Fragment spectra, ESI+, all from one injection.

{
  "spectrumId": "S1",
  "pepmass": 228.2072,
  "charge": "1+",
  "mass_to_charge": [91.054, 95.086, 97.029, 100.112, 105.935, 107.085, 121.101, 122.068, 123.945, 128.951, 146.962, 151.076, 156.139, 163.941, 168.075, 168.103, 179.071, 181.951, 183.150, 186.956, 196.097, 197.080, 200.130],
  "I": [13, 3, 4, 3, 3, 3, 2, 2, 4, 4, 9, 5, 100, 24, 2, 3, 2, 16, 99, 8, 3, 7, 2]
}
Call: Precursor loses C2H7N to 183.150. Tentative composition C12H26N3O+. This spectrum alone may not be enough to confirm it. RT 350 s.

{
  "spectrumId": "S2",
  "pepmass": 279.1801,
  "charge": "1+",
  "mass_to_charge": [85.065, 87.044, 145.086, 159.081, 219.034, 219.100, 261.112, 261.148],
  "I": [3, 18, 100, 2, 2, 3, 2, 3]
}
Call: C13H27O6+; most likely C13H26O6 as [M+H]+. No structure assigned. RT 354 s.

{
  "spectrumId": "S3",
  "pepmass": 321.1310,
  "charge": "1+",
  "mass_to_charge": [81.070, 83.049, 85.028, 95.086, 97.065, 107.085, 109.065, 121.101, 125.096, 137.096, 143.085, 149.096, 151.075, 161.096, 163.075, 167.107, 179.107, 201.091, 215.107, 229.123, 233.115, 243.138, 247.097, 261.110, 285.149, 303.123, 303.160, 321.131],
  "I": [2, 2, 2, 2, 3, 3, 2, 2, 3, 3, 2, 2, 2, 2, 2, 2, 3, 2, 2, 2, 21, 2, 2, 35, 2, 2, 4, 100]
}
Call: Precursor loses C2H4O2 to 261.110. C15H22NaO6+; most likely C15H22O6 as [M+Na]+. No structure assigned. RT 358 s.

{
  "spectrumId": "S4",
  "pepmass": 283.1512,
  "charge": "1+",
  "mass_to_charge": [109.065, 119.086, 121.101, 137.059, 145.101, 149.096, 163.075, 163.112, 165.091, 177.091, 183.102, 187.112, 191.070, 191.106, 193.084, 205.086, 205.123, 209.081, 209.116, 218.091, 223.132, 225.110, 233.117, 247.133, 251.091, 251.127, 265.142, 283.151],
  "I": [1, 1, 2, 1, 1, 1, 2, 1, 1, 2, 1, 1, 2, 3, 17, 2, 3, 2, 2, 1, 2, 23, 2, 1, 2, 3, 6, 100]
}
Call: Precursor loses H2O to 265.142. Small ions: 145.101 C11H13+, 121.101 C9H13+, 119.086 C9H11+. No confident formula. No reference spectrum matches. RT 361 s.

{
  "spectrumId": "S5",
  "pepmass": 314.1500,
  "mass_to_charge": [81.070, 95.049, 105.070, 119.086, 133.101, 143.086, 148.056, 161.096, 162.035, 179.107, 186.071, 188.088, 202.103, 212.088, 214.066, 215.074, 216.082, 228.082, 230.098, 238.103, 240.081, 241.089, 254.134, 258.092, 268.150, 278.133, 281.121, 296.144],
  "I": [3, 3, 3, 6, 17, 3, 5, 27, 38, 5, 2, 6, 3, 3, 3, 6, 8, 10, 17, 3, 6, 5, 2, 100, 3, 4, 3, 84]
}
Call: Small ions: 133.101 C10H13+, 119.086 C9H11+. No confident formula. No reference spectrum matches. RT 361 s.

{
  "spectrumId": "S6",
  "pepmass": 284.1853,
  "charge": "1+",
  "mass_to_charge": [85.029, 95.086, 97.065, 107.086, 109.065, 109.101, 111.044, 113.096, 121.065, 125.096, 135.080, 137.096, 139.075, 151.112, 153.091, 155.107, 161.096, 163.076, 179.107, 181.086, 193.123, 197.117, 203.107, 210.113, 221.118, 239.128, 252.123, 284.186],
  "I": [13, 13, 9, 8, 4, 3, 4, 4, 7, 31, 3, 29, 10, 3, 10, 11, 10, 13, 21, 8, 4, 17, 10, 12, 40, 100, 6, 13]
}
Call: Precursor loses C2H7N to 239.128. C15H26NO4+; most likely C15H22O4 as [M+NH4]+. No structure assigned. This scan alone may not settle the call. RT 367 s.

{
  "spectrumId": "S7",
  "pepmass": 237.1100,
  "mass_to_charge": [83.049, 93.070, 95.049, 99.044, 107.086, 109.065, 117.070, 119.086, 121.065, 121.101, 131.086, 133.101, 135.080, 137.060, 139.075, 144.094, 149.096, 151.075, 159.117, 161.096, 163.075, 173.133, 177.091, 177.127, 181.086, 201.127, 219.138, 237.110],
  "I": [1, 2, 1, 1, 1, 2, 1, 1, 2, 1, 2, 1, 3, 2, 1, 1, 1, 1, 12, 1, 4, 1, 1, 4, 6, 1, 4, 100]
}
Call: Composition C11H18NaO4+; not identified further. This ion alone may not settle the call. RT 369 s.

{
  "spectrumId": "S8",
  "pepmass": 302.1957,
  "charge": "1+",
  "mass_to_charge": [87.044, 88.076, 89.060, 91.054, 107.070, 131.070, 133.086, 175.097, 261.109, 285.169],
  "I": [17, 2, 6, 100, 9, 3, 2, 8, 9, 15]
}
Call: Precursor loses NH3 to 285.169. Tentative composition C15H28NO5+. RT 369 s.

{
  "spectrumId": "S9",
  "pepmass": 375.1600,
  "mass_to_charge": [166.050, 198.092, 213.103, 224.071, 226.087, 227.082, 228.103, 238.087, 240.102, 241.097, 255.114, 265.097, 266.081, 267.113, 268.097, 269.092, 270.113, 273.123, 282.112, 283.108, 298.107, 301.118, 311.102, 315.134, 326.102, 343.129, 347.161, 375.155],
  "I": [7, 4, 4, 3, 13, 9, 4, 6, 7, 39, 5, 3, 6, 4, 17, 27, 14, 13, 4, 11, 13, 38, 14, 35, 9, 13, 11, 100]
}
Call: Likely metal adduct ion. RT 372 s.

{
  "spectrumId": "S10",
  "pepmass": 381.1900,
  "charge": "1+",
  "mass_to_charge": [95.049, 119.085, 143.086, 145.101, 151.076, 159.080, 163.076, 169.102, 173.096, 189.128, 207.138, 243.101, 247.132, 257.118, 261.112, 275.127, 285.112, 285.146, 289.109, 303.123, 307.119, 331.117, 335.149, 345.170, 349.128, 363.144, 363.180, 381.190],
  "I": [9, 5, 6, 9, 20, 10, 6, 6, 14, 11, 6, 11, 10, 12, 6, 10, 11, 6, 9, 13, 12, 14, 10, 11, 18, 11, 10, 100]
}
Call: Precursor loses H2O to 363.180, 2 H2O to 345.170, C2H6O to 335.149. Tentative composition C20H29O7+. RT 375 s.
Structure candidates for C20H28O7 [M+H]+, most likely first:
- C=C1C(=O)OC2C=C(C)C3(OC)CC(O)C(C)(CC(OC(=O)C(C)C)C12)O3: 0.14
- C=C1C(=O)OC2C=C(CO)C3(O)CCC(C)(CC(OC(=O)C(C)CC)C12)O3: 0.05
- 1beta-Methoxydiversifolin, C=C1C(=O)OC2C=C(C)C3(O)CC(OC)C(C)(CC(OC(=O)C(C)C)C12)O3: 0.03
- none of these: 0.78

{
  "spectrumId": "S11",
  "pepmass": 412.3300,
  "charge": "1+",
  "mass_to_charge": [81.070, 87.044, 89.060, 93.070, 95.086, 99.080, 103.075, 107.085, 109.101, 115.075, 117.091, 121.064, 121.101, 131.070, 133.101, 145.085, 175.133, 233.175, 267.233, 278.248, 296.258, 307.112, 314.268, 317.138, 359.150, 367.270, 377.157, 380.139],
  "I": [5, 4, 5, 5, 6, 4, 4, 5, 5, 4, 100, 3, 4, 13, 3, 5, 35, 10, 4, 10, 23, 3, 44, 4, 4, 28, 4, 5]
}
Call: Small ions: 131.070 C6H11O3+, 117.091 C6H13O2+, 95.086 C7H11+, 81.070 C6H9+. No confident formula. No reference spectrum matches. RT 375 s.

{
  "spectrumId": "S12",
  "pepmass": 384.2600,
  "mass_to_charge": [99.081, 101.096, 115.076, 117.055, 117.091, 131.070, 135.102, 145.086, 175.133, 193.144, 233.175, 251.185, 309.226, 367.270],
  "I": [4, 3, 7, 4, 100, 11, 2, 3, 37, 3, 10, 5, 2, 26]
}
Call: Small ions: 131.070 C6H11O3+, 117.091 C6H13O2+, 115.076 C6H11O2+. Ranked ion formulas (unconfirmed): C17H38NO8+, score 0.53. Top candidate: [M+NH4]+ of C17H34O8. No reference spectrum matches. RT 375 s.

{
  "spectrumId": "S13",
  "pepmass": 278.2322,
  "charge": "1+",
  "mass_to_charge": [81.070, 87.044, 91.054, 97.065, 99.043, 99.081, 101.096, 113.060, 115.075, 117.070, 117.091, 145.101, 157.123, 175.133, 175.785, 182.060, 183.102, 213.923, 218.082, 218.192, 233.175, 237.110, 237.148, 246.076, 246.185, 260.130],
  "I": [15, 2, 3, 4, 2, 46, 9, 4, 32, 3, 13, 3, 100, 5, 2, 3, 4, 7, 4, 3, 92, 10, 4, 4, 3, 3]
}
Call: Precursor loses C2H7N to 233.175. Small ions: 117.091 C6H13O2+, 101.096 C6H13O+. Ranked ion formulas (unconfirmed): C14H32NO4+, score 0.13. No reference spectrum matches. RT 376 s.

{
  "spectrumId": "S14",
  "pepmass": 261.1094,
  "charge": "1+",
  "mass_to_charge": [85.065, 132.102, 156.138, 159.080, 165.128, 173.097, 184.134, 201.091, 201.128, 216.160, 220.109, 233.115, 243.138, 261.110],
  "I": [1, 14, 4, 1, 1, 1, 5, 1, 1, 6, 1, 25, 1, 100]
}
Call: Precursor loses CO to 233.115. Tentative composition C13H18NaO4+. This scan alone may not settle the call. RT 378 s.

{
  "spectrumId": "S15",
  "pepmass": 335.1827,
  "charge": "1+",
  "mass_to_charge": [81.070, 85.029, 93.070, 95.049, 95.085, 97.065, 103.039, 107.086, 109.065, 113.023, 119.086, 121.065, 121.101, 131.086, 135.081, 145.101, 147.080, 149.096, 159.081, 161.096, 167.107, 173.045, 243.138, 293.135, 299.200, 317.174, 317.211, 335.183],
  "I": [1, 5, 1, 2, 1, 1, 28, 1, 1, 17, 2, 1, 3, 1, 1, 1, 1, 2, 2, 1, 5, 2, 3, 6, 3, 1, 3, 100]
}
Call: Precursor loses C3H6 to 293.135. Tentative composition C17H28NaO5+. This scan alone may not settle the call. RT 380 s.

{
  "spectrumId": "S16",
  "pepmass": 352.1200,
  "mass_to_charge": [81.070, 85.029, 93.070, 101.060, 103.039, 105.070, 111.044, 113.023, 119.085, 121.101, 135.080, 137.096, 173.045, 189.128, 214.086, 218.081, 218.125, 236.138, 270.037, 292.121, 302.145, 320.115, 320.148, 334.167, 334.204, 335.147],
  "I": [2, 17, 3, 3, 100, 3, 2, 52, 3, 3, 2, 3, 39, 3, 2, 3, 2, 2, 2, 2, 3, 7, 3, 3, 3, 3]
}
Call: Small ions: 113.023 C5H5O3+, 103.039 C4H7O3+, 85.029 C4H5O2+. No confident formula. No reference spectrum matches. RT 382 s.

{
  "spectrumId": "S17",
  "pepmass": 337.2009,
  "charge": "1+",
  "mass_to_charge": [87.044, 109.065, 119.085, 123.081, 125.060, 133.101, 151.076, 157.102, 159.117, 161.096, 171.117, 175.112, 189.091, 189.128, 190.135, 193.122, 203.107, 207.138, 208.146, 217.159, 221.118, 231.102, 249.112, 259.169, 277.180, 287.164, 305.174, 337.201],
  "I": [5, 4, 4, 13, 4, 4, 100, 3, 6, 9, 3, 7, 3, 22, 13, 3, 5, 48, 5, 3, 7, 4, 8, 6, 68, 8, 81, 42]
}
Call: Precursor loses CH4O to 305.174, C2H4O2 to 277.180. Tentative composition C19H29O5+. RT 386 s.

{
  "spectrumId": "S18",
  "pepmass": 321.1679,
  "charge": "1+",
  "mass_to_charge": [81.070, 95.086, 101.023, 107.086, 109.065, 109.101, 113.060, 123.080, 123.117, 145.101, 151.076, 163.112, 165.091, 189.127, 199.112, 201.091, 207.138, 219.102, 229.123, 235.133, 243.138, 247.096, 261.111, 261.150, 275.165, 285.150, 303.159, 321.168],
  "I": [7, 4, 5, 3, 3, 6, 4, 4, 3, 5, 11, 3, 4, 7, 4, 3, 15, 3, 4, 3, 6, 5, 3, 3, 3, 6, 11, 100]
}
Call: Precursor loses H2O to 303.159. Tentative composition C16H26NaO5+. This ion alone may not settle the call. RT 387 s.

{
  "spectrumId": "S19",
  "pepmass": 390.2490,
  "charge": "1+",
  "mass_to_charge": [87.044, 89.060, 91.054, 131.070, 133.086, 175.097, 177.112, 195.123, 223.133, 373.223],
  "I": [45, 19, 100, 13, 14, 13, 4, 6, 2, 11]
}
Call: Precursor loses NH3 to 373.223. [M+NH4]+ of C19H32O7, probably OCCOCCOCCOCCOCCOCCOCc1ccccc1. Likely class: Benzene and substituted derivatives. RT 391 s.
Structure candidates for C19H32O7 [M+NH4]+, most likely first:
- OCCOCCOCCOCCOCCOCCOCc1ccccc1: 0.74
- none of these: 0.26

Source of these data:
Organism: Pseudo-nitzschia delicatissima
MS platform: Q-Exactive
Sample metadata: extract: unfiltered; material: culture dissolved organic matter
Data set: Pseudonitzschia Metabolomes
Accession: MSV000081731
